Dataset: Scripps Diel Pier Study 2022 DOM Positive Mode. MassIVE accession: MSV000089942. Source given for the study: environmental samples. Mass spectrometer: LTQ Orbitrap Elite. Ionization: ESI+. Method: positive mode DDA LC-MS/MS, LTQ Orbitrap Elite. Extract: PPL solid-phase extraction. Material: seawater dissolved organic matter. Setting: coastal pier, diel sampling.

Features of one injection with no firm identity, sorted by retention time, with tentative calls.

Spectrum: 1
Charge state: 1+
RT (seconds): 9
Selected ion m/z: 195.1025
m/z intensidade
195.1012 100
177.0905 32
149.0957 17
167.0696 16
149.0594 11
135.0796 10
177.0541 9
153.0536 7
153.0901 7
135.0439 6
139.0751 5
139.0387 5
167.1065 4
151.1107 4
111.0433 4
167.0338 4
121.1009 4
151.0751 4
Precursor loses H2O to 177.0905, CH2O2 to 149.0957, C2H6O to 149.0594, C4H8 to 139.0387. By mass alone: 167.1065 C10H15O2+, 151.0751 C9H11O2+, 149.0957 C10H13O+, 139.0751 C8H11O2+, 139.0387 C7H7O3+, 135.0796 C9H11O+, 121.1009 C9H13+, 111.0433 C6H7O2+. Formula: undetermined. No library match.

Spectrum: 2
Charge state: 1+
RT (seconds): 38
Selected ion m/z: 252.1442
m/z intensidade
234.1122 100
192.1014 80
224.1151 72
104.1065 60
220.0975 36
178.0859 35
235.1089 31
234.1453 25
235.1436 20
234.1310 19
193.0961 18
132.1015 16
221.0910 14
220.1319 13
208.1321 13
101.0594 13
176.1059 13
By mass alone: 132.1015 C6H14NO2+, 104.1065 C5H14NO+, 101.0594 C5H9O2+. Formula: undetermined. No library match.

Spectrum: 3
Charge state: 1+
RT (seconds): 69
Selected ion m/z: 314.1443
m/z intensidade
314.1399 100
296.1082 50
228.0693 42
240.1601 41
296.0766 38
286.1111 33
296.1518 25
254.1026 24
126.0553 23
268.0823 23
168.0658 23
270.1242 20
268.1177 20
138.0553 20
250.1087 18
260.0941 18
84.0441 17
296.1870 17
By mass alone: 84.0441 C4H6NO+. Formula: undetermined. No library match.

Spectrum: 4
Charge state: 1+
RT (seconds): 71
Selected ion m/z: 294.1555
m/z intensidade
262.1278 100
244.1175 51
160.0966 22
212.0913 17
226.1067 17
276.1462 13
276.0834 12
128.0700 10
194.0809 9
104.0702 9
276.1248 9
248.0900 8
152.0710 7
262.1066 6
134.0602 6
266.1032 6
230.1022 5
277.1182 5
Likely formula C12H23NO7 ([M+H]+, ion C12H24NO7+). Confidence 0.85.
Peaks:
104.0702: C4H10NO2+ loss of C8H14O5
128.0700: C6H10NO2+ loss of C6H14O5
134.0602: C8H8NO+ loss of C4H16O6
152.0710: C8H10NO2+ loss of C4H14O5
160.0966: C7H14NO3+ loss of C5H10O4
194.0809: C10H12NO3+ loss of C2H12O4
212.0913: C10H14NO4+ loss of C2H10O3
226.1067: C11H16NO4+ loss of CH8O3
230.1022: C10H16NO5+ loss of C2H8O2
244.1175: C11H18NO5+ loss of CH6O2
262.1278: C11H20NO6+ loss of CH4O
Structure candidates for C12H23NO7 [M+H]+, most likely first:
COC1OC(C)C(NC(=O)C(O)CCO)C(O)C1OC, p=0.08
COC1OC(CO)C(O)C(O)C1CC1NCC(O)C1O, p=0.07
not listed, p=0.85

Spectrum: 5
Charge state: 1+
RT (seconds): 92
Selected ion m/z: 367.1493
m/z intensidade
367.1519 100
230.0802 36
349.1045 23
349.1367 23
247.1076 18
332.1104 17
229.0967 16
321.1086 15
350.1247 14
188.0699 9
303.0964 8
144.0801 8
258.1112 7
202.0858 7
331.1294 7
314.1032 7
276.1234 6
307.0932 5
Precursor loses H2O + NH3 to 332.1104. By mass alone: 144.0801 C10H10N+. Formula: undetermined. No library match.

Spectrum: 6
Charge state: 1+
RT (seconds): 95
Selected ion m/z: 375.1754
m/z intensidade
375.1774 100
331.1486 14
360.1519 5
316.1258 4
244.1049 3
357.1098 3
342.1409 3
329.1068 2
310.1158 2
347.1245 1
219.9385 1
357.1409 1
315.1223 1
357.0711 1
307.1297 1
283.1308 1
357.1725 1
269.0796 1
Candidate ion formulas, none certain: C16H27N2O8+ (score 0.16, explains 54%). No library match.

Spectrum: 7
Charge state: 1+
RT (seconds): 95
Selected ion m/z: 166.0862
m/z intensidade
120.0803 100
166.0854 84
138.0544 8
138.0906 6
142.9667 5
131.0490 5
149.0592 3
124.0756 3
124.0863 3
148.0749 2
Likely Phenylalanine, NC(Cc1ccccc1)C(=O)O (C9H11NO2, [M+H]+). Confidence 0.80.
Peaks:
120.0803: C8H10N+ phenylalanine immonium
131.0490: C9H7O+ loss of H2O + NH3
138.0544: C7H8NO2+ loss of C2H4
138.0906: C8H12NO+ loss of CO
166.0854: precursor
Structure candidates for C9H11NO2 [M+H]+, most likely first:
Phenylalanine, NC(Cc1ccccc1)C(=O)O, p=0.80
not listed, p=0.20

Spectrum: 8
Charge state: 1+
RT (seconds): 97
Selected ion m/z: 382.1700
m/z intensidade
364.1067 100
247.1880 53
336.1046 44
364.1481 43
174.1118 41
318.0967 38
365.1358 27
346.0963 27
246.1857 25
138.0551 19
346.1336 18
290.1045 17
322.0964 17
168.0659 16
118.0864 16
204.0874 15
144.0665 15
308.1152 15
By mass alone: 174.1118 C8H16NO3+, 118.0864 C5H12NO2+. Formula: undetermined. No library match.

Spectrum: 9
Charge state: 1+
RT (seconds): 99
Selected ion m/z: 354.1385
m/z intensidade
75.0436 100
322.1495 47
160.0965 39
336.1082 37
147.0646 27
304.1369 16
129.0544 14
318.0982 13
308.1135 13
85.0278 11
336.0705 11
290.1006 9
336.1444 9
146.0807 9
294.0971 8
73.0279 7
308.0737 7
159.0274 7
By mass alone: 160.0965 C7H14NO3+, 147.0646 C6H11O4+, 146.0807 C6H12NO3+, 129.0544 C6H9O3+, 85.0278 C4H5O2+, 75.0436 C3H7O2+, 73.0279 C3H5O2+. Candidate ion formulas, none certain: C13H24NO10+ (score 0.46, explains 57%). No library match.

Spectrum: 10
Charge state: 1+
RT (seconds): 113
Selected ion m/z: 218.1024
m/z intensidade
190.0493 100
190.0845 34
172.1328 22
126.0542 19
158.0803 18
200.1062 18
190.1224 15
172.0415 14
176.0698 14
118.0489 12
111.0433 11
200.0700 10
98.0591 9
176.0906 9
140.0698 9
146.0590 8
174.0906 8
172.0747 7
Precursor loses C2H4O2 to 158.0803. By mass alone: 158.0803 C7H12NO3+, 140.0698 C7H10NO2+, 126.0542 C6H8NO2+, 118.0489 C4H8NO3+, 111.0433 C6H7O2+. Formula: undetermined. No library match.

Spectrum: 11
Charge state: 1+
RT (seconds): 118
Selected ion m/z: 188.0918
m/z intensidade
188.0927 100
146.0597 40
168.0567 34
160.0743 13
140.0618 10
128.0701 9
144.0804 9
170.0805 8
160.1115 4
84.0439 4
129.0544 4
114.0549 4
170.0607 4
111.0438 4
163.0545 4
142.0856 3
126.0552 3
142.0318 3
Best ion formula, uncertain: C8H14NO4+. This spectrum alone may not be enough to confirm it.

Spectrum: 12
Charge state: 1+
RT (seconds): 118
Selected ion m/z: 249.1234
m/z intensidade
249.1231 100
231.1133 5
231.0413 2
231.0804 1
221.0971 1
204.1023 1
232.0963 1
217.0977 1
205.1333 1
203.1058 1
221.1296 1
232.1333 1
The ion is C13H17N2O3+. This scan alone may not settle the call.

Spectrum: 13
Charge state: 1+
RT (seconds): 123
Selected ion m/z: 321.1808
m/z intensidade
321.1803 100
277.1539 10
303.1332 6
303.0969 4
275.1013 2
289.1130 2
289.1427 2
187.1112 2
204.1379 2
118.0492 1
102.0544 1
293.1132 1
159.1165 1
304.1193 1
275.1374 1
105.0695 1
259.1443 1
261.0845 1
Likely metal adduct ion. Confidence 0.50.

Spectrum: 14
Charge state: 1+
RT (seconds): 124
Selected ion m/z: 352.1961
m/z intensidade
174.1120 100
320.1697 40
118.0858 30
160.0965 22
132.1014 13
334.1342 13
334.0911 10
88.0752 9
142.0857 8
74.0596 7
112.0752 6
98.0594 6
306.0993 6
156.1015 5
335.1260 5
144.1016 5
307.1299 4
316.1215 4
Likely formula C15H29NO8 ([M+H]+, ion C15H30NO8+). Confidence 0.77.
Peaks:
74.0596: C3H8NO+
88.0752: C4H10NO+
98.0594: C5H8NO+
112.0752: C6H10NO+
118.0858: C5H12NO2+
132.1014: C6H14NO2+
142.0857: C7H12NO2+
144.1016: C7H14NO2+
156.1015: C8H14NO2+ loss of C7H16O6
160.0965: C7H14NO3+ loss of C8H16O5
174.1120: C8H16NO3+ loss of C7H14O5
320.1697: C14H26NO7+ loss of CH4O

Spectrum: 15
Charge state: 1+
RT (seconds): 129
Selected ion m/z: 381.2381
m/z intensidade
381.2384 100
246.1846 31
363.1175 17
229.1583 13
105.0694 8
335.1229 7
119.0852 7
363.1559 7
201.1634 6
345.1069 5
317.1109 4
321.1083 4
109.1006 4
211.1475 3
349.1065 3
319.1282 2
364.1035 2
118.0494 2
By mass alone: 119.0852 C9H11+, 118.0494 C4H8NO3+, 109.1006 C8H13+, 105.0694 C8H9+. Formula: undetermined. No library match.

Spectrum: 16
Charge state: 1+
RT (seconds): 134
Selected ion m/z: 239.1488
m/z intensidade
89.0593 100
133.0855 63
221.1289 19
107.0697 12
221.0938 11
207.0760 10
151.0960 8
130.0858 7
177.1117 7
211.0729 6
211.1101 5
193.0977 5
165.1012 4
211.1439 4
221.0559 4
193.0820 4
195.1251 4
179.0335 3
Tentatively pentaethylene glycol, OCCOCCOCCOCCOCCO or a related isomer (C10H22O6, [M+H]+). Confidence 0.65.
Peaks:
89.0593: C4H9O2+ loss of C6H14O4
107.0697: C4H11O3+ loss of C6H12O3
133.0855: C6H13O3+ loss of C4H10O3
151.0960: C6H15O4+ loss of C4H8O2
177.1117: C8H17O4+ loss of C2H6O2
Structure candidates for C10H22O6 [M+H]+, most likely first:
pentaethylene glycol, OCCOCCOCCOCCOCCO, p=0.43
not listed, p=0.57

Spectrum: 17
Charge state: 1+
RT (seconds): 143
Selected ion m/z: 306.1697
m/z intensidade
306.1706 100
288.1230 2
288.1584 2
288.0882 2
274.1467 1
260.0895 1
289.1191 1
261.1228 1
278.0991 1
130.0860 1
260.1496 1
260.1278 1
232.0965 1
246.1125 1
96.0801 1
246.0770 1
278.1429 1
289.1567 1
Best ion formula, uncertain: C17H24NO4+. This scan alone may not settle the call.

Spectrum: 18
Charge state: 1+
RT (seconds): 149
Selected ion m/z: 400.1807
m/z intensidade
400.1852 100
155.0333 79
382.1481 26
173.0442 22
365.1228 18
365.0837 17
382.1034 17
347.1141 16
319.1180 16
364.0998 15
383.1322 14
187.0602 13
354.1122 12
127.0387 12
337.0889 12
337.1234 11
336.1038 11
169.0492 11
By mass alone: 173.0442 C7H9O5+, 169.0492 C8H9O4+, 155.0333 C7H7O4+, 127.0387 C6H7O3+. Formula: undetermined. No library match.

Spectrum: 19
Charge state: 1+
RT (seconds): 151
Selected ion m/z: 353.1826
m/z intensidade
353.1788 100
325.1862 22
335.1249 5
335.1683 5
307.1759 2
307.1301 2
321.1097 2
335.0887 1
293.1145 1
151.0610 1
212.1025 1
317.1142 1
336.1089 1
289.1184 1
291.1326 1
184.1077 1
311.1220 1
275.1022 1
Precursor loses CO to 325.1862. By mass alone: 151.0610 C6H7N4O+. Candidate ion formulas, none certain: C16H25N4O5+ (score 0.15, explains 41%). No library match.

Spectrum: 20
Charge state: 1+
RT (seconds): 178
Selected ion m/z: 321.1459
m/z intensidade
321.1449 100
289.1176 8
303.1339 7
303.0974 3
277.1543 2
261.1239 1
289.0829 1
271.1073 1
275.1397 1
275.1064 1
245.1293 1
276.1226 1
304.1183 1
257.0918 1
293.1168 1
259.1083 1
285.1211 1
Precursor loses H2O to 303.1339, CH2O2 to 275.1397, C2H4O2 to 261.1239. Formula: undetermined. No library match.

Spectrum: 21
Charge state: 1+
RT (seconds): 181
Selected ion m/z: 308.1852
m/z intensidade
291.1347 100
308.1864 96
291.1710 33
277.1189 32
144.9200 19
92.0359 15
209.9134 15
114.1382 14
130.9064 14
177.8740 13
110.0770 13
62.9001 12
Best ion formula, uncertain: C17H26NO4+. Much of the strong signal is not assigned to this ion.

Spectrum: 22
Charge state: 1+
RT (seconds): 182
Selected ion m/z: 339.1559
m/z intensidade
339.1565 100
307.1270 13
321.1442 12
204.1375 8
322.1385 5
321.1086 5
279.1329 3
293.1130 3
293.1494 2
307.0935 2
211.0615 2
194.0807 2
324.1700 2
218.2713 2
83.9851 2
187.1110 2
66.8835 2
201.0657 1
Precursor loses H2O to 321.1442, CH2O2 to 293.1494, C2H6O to 293.1130. Formula: undetermined. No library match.

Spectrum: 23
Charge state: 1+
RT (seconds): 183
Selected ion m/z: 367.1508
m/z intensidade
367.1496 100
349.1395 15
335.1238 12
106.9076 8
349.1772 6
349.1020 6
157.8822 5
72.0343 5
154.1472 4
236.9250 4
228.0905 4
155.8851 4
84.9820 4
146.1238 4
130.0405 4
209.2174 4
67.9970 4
Best ion formula, uncertain: C20H24NaO5+.

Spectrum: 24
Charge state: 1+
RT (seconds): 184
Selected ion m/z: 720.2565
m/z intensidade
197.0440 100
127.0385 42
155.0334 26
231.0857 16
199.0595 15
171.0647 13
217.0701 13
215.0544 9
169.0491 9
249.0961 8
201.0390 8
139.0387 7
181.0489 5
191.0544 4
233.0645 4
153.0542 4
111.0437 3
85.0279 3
Likely formula C27H42O21 ([M+NH4]+, ion C27H46NO21+). Confidence 0.87.
Peaks:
127.0385: C6H7O3+
139.0387: C7H7O3+
155.0334: C7H7O4+
169.0491: C8H9O4+
171.0647: C8H11O4+
181.0489: C9H9O4+
191.0544: C7H11O6+
197.0440: C9H9O5+
199.0595: C9H11O5+
201.0390: C8H9O6+
215.0544: C9H11O6+
217.0701: C9H13O6+
231.0857: C10H15O6+
249.0961: C10H17O7+

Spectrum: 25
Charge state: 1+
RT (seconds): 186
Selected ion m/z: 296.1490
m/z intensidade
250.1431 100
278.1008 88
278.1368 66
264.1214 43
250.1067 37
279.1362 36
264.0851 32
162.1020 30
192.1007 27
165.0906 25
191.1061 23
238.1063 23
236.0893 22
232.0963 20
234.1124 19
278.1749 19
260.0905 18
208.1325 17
Likely formula C15H21NO5 ([M+H]+, ion C15H22NO5+). Confidence 0.85.
Peaks:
165.0906: C10H13O2+ loss of C5H9NO3
191.1061: C12H15O2+ loss of C3H7NO3
192.1007: C11H14NO2+ loss of C4H8O3
208.1325: C12H18NO2+ loss of C3H4O3
232.0963: C13H14NO3+ loss of C2H8O2
234.1124: C13H16NO3+ loss of C2H6O2
238.1063: C12H16NO4+ loss of C3H6O
250.1067: C13H16NO4+ loss of C2H6O
250.1431: C14H20NO3+ loss of CH2O2
264.1214: C14H18NO4+ loss of CH4O
278.1368: C15H20NO4+ loss of H2O
